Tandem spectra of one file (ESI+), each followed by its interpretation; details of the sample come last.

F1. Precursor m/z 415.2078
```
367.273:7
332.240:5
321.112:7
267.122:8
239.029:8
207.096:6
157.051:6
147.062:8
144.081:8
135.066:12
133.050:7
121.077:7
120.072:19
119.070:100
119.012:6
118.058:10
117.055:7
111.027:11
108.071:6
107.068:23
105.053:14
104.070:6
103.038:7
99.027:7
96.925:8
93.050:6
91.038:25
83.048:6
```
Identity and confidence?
Fragments with one fitting formula: 144.081 C10H10N+, 119.070 C5H11O3+, 117.055 C5H9O3+, 104.070 C4H10NO2+, 103.038 C4H7O3+, 91.038 C3H7O3+. No formula scored well. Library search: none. RT = 5.0 min

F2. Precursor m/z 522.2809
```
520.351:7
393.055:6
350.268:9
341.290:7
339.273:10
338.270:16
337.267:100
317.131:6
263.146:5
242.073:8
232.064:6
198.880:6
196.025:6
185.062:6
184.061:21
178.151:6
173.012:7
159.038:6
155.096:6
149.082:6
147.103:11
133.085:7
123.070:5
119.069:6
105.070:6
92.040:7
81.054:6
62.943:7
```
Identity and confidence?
Likely the lipid LPS 18:2 (C24H44NO9P, [M+H]+). Estimated probability 0.75. RT = 5.2 min.
Peak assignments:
105.070: C8H9+
119.069: C5H11O3+
133.085: C6H13O3+
147.103: C10H13N+•
196.025: C8H6NO5+
350.268: C21H36NO3+ loss of C3H9O6P

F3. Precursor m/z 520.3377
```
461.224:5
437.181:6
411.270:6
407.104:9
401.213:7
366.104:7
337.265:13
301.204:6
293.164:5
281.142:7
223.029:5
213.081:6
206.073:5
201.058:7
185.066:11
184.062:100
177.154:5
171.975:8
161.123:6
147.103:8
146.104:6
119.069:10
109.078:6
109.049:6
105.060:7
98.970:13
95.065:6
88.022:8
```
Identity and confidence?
Fragments with one fitting formula: 119.069 C5H11O3+, 109.049 C3H9O4+. No formula scored well. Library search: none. RT = 5.4 min

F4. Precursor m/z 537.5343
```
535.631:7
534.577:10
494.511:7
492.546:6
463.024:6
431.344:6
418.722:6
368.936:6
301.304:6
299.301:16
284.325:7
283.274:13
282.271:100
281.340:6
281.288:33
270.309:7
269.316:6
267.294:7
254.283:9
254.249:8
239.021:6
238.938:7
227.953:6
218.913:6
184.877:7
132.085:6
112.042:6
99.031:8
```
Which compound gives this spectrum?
Tentative composition C34H69N2O2+. Much of the strong signal is not assigned to this ion. RT = 7.5 min

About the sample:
Organism or sample type: Homo sapiens
Instrument: maXis
Method: C18 reversed-phase, positive ESI, maXis qTOF
Material: mouth rinse
Dataset: Cross Sectional CF Sputum Samples
Accession: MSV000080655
